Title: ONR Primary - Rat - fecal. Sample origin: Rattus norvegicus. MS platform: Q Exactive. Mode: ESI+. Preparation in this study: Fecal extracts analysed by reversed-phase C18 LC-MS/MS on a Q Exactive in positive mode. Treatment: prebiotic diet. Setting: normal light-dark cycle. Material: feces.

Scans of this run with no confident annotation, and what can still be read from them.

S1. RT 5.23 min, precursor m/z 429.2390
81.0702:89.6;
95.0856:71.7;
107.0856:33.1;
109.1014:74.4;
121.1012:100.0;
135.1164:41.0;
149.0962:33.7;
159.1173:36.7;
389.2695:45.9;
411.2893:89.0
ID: Best ion formula, uncertain: C24H38KO4+. A better scan would help confirm this.
Peak formulas, by exact mass: m/z 81.0702 C6H9+; m/z 95.0856 C7H11+; m/z 107.0856 C8H11+; m/z 109.1014 C8H13+; m/z 121.1012 C9H13+; m/z 135.1164 C10H15+; m/z 149.0962 C10H13O+; m/z 159.1173 C12H15+; m/z 389.2695 C24H37O4+ (loss of HK)

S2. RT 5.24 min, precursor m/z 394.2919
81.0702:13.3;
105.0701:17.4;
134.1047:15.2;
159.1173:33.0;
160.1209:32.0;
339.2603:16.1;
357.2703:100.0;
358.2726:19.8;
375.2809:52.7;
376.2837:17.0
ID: Low-mass fragments fit 159.1173 C12H15+, 105.0701 C8H9+, 81.0702 C6H9+. No confident formula. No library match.

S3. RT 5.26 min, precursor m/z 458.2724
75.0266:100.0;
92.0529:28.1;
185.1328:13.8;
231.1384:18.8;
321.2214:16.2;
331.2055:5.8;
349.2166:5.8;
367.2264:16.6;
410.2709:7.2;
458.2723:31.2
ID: Tentative formulas, best first: C27H40NO3S+, score 0.69. The first would be C27H39NO3S as [M+H]+. Under C27H40NO3S+: peaks explained: 410.2709 C26H36NO3+, 367.2264 C24H31O3+, 349.2166 C24H29O2+, 331.2055 C24H27O+, 321.2214 C23H29O+, 231.1384 C15H19O2+, 185.1328 C14H17+, 92.0529 C3H10NS+, 75.0266 C3H7S+. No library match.

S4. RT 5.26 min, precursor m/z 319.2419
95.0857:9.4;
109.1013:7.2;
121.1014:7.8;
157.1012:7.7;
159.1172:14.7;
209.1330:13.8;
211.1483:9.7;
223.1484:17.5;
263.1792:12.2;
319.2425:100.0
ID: Best ion formula, uncertain: C24H31+.
Peak formulas, by exact mass: m/z 95.0857 C7H11+; m/z 109.1013 C8H13+; m/z 121.1014 C9H13+; m/z 157.1012 C12H13+; m/z 159.1172 C12H15+; m/z 209.1330 C16H17+; m/z 211.1483 C16H19+; m/z 223.1484 C17H19+ (loss of C7H12); m/z 263.1792 C20H23+ (loss of C4H8); m/z 319.2425 C24H31+ precursor

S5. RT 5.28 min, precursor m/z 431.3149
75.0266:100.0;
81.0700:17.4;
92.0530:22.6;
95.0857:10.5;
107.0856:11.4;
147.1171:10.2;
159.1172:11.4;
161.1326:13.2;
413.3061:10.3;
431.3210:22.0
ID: Best ion formula, uncertain: C27H43O4+.

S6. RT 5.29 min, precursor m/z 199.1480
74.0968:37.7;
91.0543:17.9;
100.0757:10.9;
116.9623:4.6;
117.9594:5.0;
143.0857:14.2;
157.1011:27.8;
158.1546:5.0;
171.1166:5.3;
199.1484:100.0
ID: Best ion formula, uncertain: C15H19+.
Peak formulas, by exact mass: m/z 91.0543 C7H7+; m/z 143.0857 C11H11+ (loss of C4H8); m/z 157.1011 C12H13+ (loss of C3H6); m/z 171.1166 C13H15+ (loss of C2H4); m/z 199.1484 C15H19+ precursor

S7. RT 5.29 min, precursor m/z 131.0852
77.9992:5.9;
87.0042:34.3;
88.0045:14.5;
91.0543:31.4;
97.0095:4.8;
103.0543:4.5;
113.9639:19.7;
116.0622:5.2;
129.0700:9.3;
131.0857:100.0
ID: Ion formula C10H11+; adduct and structure open.

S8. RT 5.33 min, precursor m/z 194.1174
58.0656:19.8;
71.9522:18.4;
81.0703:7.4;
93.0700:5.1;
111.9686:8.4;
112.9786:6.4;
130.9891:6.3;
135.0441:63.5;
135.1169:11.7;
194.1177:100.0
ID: Likely formula C11H16NO2 ([M]+, ion C11H16NO2+).
Chance of each structure for C11H16NO2 [M]+: (4-carboxyphenyl)methyl-trimethylazanium, C[N+](C)(C)Cc1ccc(C(=O)O)cc1: 0.48; (3-carboxyphenyl)methyl-trimethylazanium, C[N+](C)(C)Cc1cccc(C(=O)O)c1: 0.03; something else: 0.49
Peak formulas, by exact mass: m/z 58.0656 C3H8N+; m/z 81.0703 C6H9+; m/z 93.0700 C7H9+; m/z 135.0441 C8H7O2+ (loss of C3H9N); m/z 135.1169 C10H15+ (loss of CHNO2); m/z 194.1177 C11H16NO2+ precursor
